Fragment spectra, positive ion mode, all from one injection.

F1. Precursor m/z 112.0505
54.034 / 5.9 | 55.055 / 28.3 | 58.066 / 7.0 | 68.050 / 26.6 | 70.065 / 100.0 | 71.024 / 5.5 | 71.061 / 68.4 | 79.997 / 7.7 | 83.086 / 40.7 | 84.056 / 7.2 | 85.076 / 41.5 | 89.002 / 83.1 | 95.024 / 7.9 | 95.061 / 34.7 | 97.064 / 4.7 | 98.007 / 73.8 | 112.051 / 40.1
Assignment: Tentative composition C4H6N3O+. Elutes at 1236 s.

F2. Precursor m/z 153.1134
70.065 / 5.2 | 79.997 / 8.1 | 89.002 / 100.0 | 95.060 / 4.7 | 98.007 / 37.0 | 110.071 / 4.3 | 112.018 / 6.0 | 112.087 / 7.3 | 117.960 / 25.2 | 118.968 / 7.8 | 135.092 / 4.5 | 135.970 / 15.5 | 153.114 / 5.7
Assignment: The ion is C7H13N4+. This scan alone may not settle the call. Some main peaks are unassigned, so the spectrum may be mixed. Elutes at 1236 s.

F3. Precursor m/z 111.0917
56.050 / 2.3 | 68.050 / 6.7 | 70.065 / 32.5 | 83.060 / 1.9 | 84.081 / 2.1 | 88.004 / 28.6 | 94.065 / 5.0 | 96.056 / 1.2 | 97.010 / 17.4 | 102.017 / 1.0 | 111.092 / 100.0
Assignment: The ion is C6H11N2+. Elutes at 1240 s.

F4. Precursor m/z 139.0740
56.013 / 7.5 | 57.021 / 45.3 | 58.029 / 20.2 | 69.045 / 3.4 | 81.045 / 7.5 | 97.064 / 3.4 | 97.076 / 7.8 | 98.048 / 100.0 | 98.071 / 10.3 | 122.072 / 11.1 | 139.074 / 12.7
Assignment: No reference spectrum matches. Formula: undetermined. By mass alone: 122.072 C6H8N3+, 98.071 C4H8N3+, 97.076 C5H9N2+, 81.045 C4H5N2+. Elutes at 1260 s.

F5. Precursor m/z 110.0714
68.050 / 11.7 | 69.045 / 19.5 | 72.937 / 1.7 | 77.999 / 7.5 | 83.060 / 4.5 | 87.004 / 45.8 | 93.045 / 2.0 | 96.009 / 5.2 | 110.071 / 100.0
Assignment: Tentative composition C5H8N3+. Elutes at 1264 s.

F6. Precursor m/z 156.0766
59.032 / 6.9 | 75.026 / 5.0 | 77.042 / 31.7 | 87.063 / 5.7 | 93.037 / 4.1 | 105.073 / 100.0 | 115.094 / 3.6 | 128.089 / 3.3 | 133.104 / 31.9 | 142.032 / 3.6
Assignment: Tentative composition C6H10N3O2+. Some main peaks are unassigned, so the spectrum may be mixed. Elutes at 1270 s.

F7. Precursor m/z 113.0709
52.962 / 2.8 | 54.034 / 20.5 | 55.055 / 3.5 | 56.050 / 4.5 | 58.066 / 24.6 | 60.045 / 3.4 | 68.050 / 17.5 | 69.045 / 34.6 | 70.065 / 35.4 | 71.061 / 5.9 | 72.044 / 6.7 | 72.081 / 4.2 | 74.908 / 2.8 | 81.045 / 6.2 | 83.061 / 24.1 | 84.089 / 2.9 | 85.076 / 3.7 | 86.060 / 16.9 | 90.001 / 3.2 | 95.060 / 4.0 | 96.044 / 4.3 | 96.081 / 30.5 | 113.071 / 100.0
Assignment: Likely formula C5H8N2O ([M+H]+, ion C5H9N2O+). Elutes at 1270 s.
Peaks:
  54.034 C3H4N+ loss of C2H5NO
  55.055 C4H7+ loss of CH2N2O
  56.050 C3H6N+ loss of C2H3NO
  58.066 C3H8N+ loss of C2HNO
  60.045 C2H6NO+ loss of C3H3N
  68.050 C4H6N+ loss of CH3NO
  69.045 C3H5N2+ loss of C2H4O
  70.065 C4H8N+ loss of HNCO
  71.061 C3H7N2+ loss of C2H2O
  72.044 C3H6NO+ loss of C2H3N
  81.045 C4H5N2+ loss of CH4O
  83.061 C4H7N2+ loss of CH2O
  85.076 C4H9N2+ loss of CO
  86.060 C4H8NO+ loss of HCN
  95.060 C5H7N2+ loss of H2O
  96.044 C5H6NO+ loss of NH3
  113.071 C5H9N2O+ (precursor)

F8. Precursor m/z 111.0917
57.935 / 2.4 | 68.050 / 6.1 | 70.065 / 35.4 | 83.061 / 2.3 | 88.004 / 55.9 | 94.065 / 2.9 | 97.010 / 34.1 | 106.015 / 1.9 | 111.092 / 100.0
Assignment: The ion is C6H11N2+. Elutes at 1273 s.

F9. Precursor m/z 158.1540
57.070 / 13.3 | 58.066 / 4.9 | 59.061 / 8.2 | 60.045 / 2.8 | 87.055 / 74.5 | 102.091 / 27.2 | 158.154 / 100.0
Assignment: Likely formula C9H19NO ([M+H]+, ion C9H20NO+). Elutes at 1274 s.

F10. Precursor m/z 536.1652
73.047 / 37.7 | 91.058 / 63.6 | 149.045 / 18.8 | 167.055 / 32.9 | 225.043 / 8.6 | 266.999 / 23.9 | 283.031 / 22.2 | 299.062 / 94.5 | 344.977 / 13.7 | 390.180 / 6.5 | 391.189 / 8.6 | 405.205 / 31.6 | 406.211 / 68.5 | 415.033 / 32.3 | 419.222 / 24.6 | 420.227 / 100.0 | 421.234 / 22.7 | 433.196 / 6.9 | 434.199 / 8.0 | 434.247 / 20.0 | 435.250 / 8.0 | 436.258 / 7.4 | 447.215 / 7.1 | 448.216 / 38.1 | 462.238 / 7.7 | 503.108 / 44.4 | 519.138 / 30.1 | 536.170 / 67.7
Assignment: Likely siloxane background ion. Elutes at 1279 s.

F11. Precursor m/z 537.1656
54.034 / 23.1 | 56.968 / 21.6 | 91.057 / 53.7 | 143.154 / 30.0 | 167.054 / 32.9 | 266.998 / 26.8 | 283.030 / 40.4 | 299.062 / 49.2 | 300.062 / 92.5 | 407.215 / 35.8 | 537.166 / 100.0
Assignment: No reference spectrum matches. Formula: undetermined. By mass alone: 143.154 C8H19N2+, 54.034 C3H4N+. Elutes at 1279 s.

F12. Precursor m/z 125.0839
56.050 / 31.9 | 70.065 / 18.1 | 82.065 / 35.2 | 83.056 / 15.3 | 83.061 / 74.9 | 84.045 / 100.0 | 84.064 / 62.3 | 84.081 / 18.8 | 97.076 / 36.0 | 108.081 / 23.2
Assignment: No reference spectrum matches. Formula: undetermined. By mass alone: 108.081 C7H10N+, 97.076 C5H9N2+, 84.081 C5H10N+, 84.045 C4H6NO+, 83.061 C4H7N2+, 82.065 C5H8N+, 70.065 C4H8N+, 56.050 C3H6N+. Elutes at 1284 s.

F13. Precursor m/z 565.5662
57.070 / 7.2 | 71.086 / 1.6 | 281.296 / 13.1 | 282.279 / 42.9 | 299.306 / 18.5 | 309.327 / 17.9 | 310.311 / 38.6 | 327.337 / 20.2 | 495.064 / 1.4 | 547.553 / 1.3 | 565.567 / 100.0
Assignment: [M+H]+ of C36H72N2O2; a weak lead is N-[2-(hexadecanoylamino)ethyl]octadecanamide, CCCCCCCCCCCCCCCCCC(=O)NCCNC(=O)CCCCCCCCCCCCCCC or something close to it. Class: Fatty Acyls. Elutes at 1297 s.
Candidates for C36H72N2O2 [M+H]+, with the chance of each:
  N-[2-(hexadecanoylamino)ethyl]octadecanamide, CCCCCCCCCCCCCCCCCC(=O)NCCNC(=O)CCCCCCCCCCCCCCC: 0.64
  something else: 0.36
Peaks:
  57.070 C4H9+
  281.296 C18H37N2+
  282.279 C18H36NO+
  299.306 C18H39N2O+
  309.327 C20H41N2+
  310.311 C20H40NO+
  327.337 C20H43N2O+
  565.567 C36H73N2O2+ (precursor)

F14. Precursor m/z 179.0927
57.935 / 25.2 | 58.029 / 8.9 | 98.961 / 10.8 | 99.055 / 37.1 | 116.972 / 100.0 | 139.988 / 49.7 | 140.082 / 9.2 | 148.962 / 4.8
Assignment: The ion is C8H11N4O+. This scan alone may not settle the call. Some main peaks are unassigned, so the spectrum may be mixed. Elutes at 1302 s.

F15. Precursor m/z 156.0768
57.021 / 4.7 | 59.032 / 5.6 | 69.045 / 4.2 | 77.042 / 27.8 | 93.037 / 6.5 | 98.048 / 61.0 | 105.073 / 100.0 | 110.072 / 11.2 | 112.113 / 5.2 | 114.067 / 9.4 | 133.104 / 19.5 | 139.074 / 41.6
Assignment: Tentative composition C6H10N3O2+. This scan alone may not settle the call. Some main peaks are unassigned, so the spectrum may be mixed. Elutes at 1311 s.

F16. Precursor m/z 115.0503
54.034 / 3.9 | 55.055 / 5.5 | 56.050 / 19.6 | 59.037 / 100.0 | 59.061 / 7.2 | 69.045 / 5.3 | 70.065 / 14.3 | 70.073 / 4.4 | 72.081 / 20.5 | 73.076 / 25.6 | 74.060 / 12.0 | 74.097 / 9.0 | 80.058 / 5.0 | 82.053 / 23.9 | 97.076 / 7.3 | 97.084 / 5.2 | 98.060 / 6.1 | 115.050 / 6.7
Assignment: Tentative composition C4H7N2O2+. Elutes at 1317 s.
Peaks:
  56.050 C3H6N+ loss of CHNO2
  59.061 C2H7N2+ loss of C2O2
  69.045 C3H5N2+ loss of CH2O2
  115.050 C4H7N2O2+ (precursor)

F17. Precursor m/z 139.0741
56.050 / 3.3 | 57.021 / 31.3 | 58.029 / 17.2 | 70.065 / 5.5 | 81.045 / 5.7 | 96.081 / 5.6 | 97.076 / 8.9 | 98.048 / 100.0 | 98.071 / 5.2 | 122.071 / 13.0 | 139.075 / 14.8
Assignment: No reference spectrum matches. Formula: undetermined. By mass alone: 122.071 C6H8N3+, 98.071 C4H8N3+, 97.076 C5H9N2+, 81.045 C4H5N2+, 70.065 C4H8N+. Elutes at 1320 s.

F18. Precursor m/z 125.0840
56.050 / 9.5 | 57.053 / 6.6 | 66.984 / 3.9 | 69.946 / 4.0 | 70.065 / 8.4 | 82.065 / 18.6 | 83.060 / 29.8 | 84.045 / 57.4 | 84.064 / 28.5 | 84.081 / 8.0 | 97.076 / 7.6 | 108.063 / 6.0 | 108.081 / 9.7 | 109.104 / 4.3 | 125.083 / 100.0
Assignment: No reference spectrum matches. Formula: undetermined. By mass alone: 108.081 C7H10N+, 97.076 C5H9N2+, 84.081 C5H10N+, 84.045 C4H6NO+, 83.060 C4H7N2+, 82.065 C5H8N+, 70.065 C4H8N+, 56.050 C3H6N+. Elutes at 1323 s.

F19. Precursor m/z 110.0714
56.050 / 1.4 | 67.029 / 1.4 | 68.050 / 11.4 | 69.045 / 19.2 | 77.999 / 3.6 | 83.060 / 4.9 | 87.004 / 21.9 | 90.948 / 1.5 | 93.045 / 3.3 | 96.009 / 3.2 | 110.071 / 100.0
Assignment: The ion is C5H8N3+. Elutes at 1324 s.
Peaks:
  56.050 C3H6N+ loss of C2H2N2
  67.029 C3H3N2+ loss of C2H5N
  68.050 C4H6N+ loss of CH2N2
  69.045 C3H5N2+ loss of C2H3N
  83.060 C4H7N2+ loss of HCN
  93.045 C5H5N2+ loss of NH3
  110.071 C5H8N3+ (precursor)

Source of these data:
Organism: Camellia sinensis
MS platform: Thermo Q-Exactive Focus
Sample: treatment: Fuzhuan brick tea; factory: Hunan Baishaxi Tea Factory Co. Ltd; time: 1 years storage; material: dark tea leaves
Title: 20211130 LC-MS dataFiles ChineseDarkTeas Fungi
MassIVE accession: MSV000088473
